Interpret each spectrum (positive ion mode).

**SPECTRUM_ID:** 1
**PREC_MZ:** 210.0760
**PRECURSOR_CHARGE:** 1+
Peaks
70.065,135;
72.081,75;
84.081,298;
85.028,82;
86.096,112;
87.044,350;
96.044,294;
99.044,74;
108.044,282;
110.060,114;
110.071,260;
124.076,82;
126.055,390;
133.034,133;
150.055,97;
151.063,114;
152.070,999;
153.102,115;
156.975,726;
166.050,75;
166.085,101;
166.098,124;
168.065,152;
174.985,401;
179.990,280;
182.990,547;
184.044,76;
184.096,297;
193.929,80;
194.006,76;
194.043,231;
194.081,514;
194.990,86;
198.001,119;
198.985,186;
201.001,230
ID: Best ion formula, uncertain: C10H12NO4+. This scan alone may not settle the call. tR 0.3 min.

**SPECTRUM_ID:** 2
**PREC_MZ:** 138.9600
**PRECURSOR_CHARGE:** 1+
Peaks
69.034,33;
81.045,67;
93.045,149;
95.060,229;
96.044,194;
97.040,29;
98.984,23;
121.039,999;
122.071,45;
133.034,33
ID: Not annotated. tR 0.3 min.

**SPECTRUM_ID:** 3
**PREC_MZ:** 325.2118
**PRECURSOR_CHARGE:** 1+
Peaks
60.056,64;
70.065,105 "C4H8N+";
72.081,23;
84.081,999 "C5H10N+";
85.028,77 "C4H5O2+";
85.084,25;
86.096,27;
110.071,102;
116.070,47 "C5H10NO2+";
128.071,27;
130.086,349 "C6H12NO2+";
136.076,47 "C8H10NO+";
156.078,44;
165.116,22;
195.113,27;
196.097,59 "C10H14NO3+";
196.133,632 "C11H18NO2+";
197.092,20;
210.074,22;
279.169,83 "C15H23N2O3+";
280.193,170;
307.128,23;
325.213,788 "C17H29N2O4+ (precursor)"
ID: Best ion formula, uncertain: C17H29N2O4+. Estimated probability 0.53. tR 0.4 min.

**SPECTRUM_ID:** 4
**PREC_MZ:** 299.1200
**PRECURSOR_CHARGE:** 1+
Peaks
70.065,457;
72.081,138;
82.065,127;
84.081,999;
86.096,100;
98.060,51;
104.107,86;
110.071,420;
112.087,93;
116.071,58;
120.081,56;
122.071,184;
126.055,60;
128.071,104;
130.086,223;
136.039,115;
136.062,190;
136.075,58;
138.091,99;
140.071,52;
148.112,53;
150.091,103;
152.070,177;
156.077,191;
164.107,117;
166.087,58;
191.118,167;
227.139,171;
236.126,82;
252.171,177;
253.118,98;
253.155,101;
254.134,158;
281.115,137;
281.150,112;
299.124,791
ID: Small ions: 148.112 C10H14N+, 140.071 C7H10NO2+, 136.062 C5H6N5+, 130.086 C6H12NO2+, 128.071 C6H10NO2+, 126.055 C6H8NO2+, 120.081 C8H10N+, 116.071 C5H10NO2+, 104.107 C5H14NO+, 98.060 C5H8NO+, 86.096 C5H12N+, 84.081 C5H10N+, 82.065 C5H8N+, 72.081 C4H10N+, 70.065 C4H8N+. tR 0.4 min.

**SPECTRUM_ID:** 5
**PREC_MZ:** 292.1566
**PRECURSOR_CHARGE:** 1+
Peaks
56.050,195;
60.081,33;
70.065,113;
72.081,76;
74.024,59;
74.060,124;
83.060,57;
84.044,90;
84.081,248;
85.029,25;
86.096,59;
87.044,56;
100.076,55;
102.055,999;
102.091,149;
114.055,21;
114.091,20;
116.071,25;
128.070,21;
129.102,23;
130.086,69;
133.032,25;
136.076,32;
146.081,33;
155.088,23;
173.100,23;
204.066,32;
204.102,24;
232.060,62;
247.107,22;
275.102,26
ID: Candidate ion formulas, none certain: C13H26NO4S+ 0.70. The first would be C13H25NO4S as [M+H]+. If C13H26NO4S+: peaks explained: 130.086 C6H12NO2+, 102.091 C5H12NO+, 102.055 C4H8NO2+, 100.076 C5H10NO+, 87.044 C4H7O2+, 86.096 C5H12N+, 84.081 C5H10N+, 84.044 C4H6NO+, 74.060 C3H8NO+, 74.024 C2H4NO2+, 72.081 C4H10N+, 70.065 C4H8N+, 56.050 C3H6N+. tR 0.5 min.

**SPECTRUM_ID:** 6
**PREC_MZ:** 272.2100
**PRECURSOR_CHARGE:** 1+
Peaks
54.044,34;
70.065,266 "C4H8N+";
72.081,452 "C4H10N+";
84.044,52 "C4H6NO+";
84.081,531 "C5H10N+";
86.096,103 "C5H12N+";
97.076,77 "C5H9N2+";
110.071,50 "C5H8N3+";
112.076,61 "C6H10NO+";
114.091,434 "C6H12NO+";
114.103,849 "C5H12N3+";
128.107,222 "C7H14NO+";
130.086,189 "C6H12NO2+";
142.086,85 "C7H12NO2+";
153.066,53;
171.076,116;
175.118,83 "C6H15N4O2+";
215.175,382 "C11H23N2O2+";
227.101,51;
236.802,47;
272.208,999 "C12H26N5O2+ (precursor)"
ID: Best ion formula, uncertain: C12H26N5O2+. Estimated probability 0.73. tR 0.6 min.

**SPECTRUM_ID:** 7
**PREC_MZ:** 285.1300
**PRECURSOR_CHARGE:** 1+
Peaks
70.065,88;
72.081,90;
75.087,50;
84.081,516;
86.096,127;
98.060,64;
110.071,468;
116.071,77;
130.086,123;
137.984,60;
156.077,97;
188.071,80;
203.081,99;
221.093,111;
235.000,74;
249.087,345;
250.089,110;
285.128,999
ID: Small ions: 130.086 C6H12NO2+, 116.071 C5H10NO2+, 110.071 C5H8N3+, 84.081 C5H10N+, 72.081 C4H10N+, 70.065 C4H8N+. tR 0.7 min.

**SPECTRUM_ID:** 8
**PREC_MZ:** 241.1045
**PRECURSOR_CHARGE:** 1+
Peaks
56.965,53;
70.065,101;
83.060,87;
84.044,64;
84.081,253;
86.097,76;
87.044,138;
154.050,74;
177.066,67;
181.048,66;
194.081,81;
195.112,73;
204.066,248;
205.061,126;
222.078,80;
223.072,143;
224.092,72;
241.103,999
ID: Small ions: 87.044 C4H7O2+, 86.097 C5H12N+, 84.081 C5H10N+, 84.044 C4H6NO+, 83.060 C4H7N2+, 70.065 C4H8N+. tR 0.7 min.

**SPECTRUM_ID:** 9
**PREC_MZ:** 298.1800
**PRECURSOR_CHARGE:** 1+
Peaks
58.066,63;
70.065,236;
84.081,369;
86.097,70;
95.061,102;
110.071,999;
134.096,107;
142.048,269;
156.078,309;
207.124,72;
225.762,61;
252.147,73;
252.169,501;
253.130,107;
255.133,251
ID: Small ions: 134.096 C9H12N+, 110.071 C5H8N3+, 95.061 C5H7N2+, 86.097 C5H12N+, 84.081 C5H10N+, 70.065 C4H8N+, 58.066 C3H8N+. tR 0.7 min.

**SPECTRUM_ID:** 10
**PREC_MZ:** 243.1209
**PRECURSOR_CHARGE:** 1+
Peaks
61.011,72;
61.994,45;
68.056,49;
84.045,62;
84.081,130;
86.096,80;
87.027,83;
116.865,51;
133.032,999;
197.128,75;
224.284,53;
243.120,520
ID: Small ions: 86.096 C5H12N+, 84.081 C5H10N+, 84.045 C4H6NO+. tR 0.8 min.

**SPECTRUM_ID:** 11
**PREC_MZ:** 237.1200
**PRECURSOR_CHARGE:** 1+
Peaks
55.055,22;
72.081,540 "C4H10N+";
84.081,28;
105.070,113 "C8H9+";
120.081,143 "C8H10N+";
121.064,172 "C8H9O+";
123.044,37;
149.060,461 "C9H9O2+";
166.086,161 "C9H12NO2+";
195.066,24;
220.133,999;
221.135,23
ID: Best ion formula, uncertain: C10H18N2NaO3+. This ion alone may not settle the call. Estimated probability 0.75. tR 0.9 min.

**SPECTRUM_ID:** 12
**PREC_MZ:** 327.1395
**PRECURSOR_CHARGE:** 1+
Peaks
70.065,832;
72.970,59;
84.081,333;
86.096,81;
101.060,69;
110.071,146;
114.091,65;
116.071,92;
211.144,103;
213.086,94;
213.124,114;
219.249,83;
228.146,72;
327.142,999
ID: Small ions: 116.071 C5H10NO2+, 114.091 C6H12NO+, 110.071 C5H8N3+, 101.060 C5H9O2+, 86.096 C5H12N+, 84.081 C5H10N+, 70.065 C4H8N+. Candidate ion formulas, none certain: C11H23N2O9+ 0.38. tR 1.0 min.

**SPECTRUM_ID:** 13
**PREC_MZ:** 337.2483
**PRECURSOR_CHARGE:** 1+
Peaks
70.065,49 "C4H8N+";
84.081,205 "C5H10N+";
86.097,54 "C5H12N+";
95.866,54;
123.055,50 "C6H7N2O+";
166.180,55;
192.217,51;
208.133,69 "C12H18NO2+";
208.169,63 "C13H22NO+";
234.123,77;
240.975,60;
277.780,51;
292.227,327 "C18H30NO2+";
337.248,999 "C19H33N2O3+ (precursor)"
ID: Best ion formula, uncertain: C19H33N2O3+. Estimated probability 0.57. tR 1.9 min.

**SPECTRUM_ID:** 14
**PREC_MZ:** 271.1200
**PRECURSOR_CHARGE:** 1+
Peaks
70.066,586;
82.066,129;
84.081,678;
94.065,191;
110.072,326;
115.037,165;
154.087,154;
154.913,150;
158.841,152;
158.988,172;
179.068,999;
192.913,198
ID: Small ions: 94.065 C6H8N+, 84.081 C5H10N+, 82.066 C5H8N+, 70.066 C4H8N+. tR 2.1 min.

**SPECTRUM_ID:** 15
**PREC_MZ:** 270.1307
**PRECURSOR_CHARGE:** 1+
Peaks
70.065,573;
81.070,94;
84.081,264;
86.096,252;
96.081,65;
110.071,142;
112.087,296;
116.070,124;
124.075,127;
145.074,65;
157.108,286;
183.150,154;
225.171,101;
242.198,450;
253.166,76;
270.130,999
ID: Small ions: 157.108 C6H13N4O+, 116.070 C5H10NO2+, 112.087 C5H10N3+, 110.071 C5H8N3+, 96.081 C6H10N+, 86.096 C5H12N+, 84.081 C5H10N+, 81.070 C6H9+, 70.065 C4H8N+. tR 2.1 min.

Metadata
Organism: Mus musculus
Acquired on: Q Exactive
Run details: material: stool; time: post stress; latitude and longitude as deposited: 42.06 N, 87.67 W; strain: C57BL/6N; extract: methanol-water (1:1); treatment: BBS (control); sleep: sleep deprivation; method: C18 reverse phase, positive mode, Q Exactive
Project: ONR Primary - Stool
